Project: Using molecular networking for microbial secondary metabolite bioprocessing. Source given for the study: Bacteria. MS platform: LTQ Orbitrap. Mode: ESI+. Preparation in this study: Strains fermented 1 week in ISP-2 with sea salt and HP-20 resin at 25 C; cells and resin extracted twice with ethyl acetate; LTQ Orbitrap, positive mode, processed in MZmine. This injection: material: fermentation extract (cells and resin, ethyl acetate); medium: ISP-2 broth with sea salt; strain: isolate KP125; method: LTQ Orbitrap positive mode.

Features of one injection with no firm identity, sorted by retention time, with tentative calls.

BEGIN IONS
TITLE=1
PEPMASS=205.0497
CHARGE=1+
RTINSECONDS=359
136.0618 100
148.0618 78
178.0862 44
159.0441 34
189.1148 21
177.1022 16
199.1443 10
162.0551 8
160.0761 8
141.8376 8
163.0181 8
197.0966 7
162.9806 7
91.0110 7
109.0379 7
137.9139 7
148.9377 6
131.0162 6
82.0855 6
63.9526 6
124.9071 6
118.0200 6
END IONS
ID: Unknown.

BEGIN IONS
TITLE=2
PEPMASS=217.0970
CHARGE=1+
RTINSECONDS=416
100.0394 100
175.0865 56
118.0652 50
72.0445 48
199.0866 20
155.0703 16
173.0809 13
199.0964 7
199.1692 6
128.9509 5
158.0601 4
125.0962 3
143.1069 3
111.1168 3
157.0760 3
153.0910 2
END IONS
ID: Fragments with one fitting formula: 118.0652 C8H8N+, 72.0445 C3H6NO+.

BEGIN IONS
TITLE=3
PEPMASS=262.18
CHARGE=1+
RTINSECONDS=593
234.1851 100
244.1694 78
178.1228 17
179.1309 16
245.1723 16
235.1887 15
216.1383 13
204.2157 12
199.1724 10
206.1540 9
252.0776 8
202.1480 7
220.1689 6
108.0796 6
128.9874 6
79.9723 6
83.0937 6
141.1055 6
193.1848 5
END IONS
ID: Not annotated.
